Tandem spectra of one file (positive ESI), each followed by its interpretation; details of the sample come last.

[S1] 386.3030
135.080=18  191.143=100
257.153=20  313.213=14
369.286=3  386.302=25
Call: Tentatively 2,2'-Methylenebis(6-tert-butyl-4-ethylphenol), CCc1cc(Cc2cc(CC)cc(C(C)(C)C)c2O)c(O)c(C(C)(C)C)c1 (C25H36O2, [M+NH4]+). Class: Benzene and substituted derivatives. (p = 0.60). tR 3.4 min.
Ranked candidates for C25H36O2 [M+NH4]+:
60% 2,2'-Methylenebis(6-tert-butyl-4-ethylphenol), CCc1cc(Cc2cc(CC)cc(C(C)(C)C)c2O)c(O)c(C(C)(C)C)c1
17% Cc1cc(C(C)(C)C)c(O)c(C)c1Cc1c(C)cc(C(C)(C)C)c(O)c1C
23% other

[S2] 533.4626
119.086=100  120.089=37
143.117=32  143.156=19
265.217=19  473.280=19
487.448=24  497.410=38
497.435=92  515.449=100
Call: By mass alone: 119.086 C9H11+. tR 3.5 min.

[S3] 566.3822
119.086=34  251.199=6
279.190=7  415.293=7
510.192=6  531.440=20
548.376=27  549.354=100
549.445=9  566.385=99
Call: Losses from the precursor: H2O to 548.376. By mass alone: 119.086 C9H11+. tR 3.6 min.

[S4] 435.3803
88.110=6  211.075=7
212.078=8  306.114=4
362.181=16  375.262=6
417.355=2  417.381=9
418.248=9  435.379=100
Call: Ion formula probably C26H52NaO3+. Another ion of the same compound would help confirm this. tR 3.6 min.

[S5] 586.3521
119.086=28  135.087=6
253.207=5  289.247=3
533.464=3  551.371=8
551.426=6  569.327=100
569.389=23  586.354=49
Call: Losses from the precursor: NH3 to 569.327. By mass alone: 119.086 C9H11+. tR 3.7 min.

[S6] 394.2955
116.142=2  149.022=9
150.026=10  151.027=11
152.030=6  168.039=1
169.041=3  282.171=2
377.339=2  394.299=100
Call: By mass alone: 168.039 C6H6N3O3+, 116.142 C7H18N+. tR 4.2 min.

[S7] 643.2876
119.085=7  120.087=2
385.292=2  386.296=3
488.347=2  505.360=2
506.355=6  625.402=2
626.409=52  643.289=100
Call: Ion formula C33H50NaO7P2+; adduct and structure open. Another ion of the same compound would help confirm this. tR 4.6 min.

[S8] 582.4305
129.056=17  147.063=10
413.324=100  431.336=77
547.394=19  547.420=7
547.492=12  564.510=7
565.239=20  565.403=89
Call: Candidate ion formulas, none certain: C37H60NO2S+, score 0.31. Losses from the precursor: NH3 to 565.403, H2O + NH3 to 547.394. tR 5.0 min.

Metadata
Species: Homo sapiens
Study design: Serum from people with fatty liver disease (NAFLD/NASH) was collected at baseline and after 1 and 12 months of subcutaneous leptin treatment. The study asks how the serum metabolome changes during leptin administration.
Time: baseline
Clinical group: fatty liver disease (NAFLD)
Material: serum
Method: positive mode QTOF
Treatment: subcutaneous leptin
Project: Metabolomics Workbench ST000677 - GNPS - Nonalcoholic steatohepatitis (NASH) changes with S.Q. Leptin administrations
Tags: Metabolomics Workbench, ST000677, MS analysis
